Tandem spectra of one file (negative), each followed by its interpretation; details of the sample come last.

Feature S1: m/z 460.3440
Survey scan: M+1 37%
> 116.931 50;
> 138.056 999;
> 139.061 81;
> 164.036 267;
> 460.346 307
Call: Best ion formula, uncertain: C28H46NO4-. Estimated probability 0.54. RT = 673 s.
Chance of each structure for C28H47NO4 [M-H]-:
  45% CC(=CCOC(=O)CCC1=C(C)C(O)=NC1=O)CCCC(C)CCCC(C)CCCC(C)C
  55% not listed

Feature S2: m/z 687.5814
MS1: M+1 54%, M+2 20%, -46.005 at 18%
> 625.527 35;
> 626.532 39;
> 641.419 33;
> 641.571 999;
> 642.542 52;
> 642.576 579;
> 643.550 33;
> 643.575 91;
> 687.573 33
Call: Likely inorganic or metal-containing ion. Estimated probability 0.80. RT = 664 s

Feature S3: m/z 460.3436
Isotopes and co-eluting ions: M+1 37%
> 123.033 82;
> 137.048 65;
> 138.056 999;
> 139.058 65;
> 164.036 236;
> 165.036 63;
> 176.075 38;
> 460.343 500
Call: Best ion formula, uncertain: C28H46NO4-. Estimated probability 0.54. RT = 674 s.
Chance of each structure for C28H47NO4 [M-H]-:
  45% CC(=CCOC(=O)CCC1=C(C)C(O)=NC1=O)CCCC(C)CCCC(C)CCCC(C)C
  55% not listed

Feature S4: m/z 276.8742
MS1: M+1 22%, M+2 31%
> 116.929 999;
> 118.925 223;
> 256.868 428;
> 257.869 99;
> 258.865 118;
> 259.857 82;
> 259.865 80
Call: Likely inorganic or metal-containing ion. Estimated probability 0.80. RT = 699 s

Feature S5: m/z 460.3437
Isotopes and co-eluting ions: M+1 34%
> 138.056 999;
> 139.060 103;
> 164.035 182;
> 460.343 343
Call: Best ion formula, uncertain: C28H46NO4-. Estimated probability 0.54. RT = 677 s.
Chance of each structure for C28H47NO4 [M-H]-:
  45% CC(=CCOC(=O)CCC1=C(C)C(O)=NC1=O)CCCC(C)CCCC(C)CCCC(C)C
  55% not listed

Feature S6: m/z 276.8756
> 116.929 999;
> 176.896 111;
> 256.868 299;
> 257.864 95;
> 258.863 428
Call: Likely inorganic or metal-containing ion. Estimated probability 0.80. RT = 698 s

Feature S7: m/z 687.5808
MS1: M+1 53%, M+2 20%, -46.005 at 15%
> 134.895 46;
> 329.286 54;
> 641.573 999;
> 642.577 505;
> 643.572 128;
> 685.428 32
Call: Likely inorganic or metal-containing ion. Estimated probability 0.80. RT = 671 s

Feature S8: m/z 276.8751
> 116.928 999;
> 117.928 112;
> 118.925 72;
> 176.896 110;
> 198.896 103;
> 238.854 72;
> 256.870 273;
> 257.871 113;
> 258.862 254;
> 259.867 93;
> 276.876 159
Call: Likely inorganic or metal-containing ion. Estimated probability 0.80. RT = 702 s

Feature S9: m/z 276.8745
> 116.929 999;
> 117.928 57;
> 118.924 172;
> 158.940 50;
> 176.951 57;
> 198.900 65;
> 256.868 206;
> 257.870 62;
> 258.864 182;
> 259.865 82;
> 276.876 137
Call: Likely inorganic or metal-containing ion. Estimated probability 0.80. RT = 703 s

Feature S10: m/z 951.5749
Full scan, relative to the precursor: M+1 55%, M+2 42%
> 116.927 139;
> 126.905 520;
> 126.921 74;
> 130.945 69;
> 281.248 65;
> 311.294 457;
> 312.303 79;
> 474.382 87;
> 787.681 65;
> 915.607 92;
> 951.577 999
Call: Best ion formula, uncertain: C56H84ClO10-. This ion alone may not settle the call. RT = 662 s

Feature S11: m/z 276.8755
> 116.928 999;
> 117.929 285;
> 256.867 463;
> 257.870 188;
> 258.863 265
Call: Likely inorganic or metal-containing ion. Estimated probability 0.80. RT = 697 s

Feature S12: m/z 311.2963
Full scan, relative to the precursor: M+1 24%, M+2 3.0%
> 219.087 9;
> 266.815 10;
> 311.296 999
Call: Composition C20H39O2-; not identified further. This scan alone may not settle the call. RT = 664 s

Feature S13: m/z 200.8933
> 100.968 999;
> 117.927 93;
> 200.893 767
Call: Likely inorganic or metal-containing ion. This scan alone may not settle the call. Estimated probability 0.78. RT = 703 s

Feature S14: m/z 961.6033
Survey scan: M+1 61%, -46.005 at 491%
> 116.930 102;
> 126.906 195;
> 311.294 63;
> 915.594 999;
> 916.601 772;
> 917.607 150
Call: Best ion formula, uncertain: C50H90O15P-. RT = 662 s

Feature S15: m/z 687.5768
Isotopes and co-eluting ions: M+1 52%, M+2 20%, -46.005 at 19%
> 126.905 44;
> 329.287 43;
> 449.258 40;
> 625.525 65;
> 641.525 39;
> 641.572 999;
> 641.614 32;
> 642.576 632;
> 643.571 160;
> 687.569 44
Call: Likely inorganic or metal-containing ion. Estimated probability 0.80. RT = 662 s

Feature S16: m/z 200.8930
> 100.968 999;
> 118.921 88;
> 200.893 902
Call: Likely inorganic or metal-containing ion. This scan alone may not settle the call. Estimated probability 0.78. RT = 701 s

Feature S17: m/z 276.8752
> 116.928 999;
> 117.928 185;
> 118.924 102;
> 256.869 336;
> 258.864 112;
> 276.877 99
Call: Likely inorganic or metal-containing ion. Estimated probability 0.80. RT = 701 s

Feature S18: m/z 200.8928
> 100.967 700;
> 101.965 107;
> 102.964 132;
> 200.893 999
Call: Likely inorganic or metal-containing ion. Estimated probability 0.80. RT = 698 s

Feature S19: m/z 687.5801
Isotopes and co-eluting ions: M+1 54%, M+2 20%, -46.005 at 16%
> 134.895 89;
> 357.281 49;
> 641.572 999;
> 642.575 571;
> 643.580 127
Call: Likely inorganic or metal-containing ion. Estimated probability 0.80. RT = 670 s

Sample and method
Organism or sample type: Asparagopsis taxiformis
Acquired on: Bruker timsTOF
Study design: Seasonal survey of the red alga Asparagopsis taxiformis at Mediterranean sites, linking metabolite profiles to season and seawater temperature. Extracts of gametophytes were separated into crude and vacuum liquid chromatography fractions and profiled by LC-MS/MS.
Sampling year: 2022
Material: gametophyte thalli
Time: Spring
Run details: sample source: sample
Project: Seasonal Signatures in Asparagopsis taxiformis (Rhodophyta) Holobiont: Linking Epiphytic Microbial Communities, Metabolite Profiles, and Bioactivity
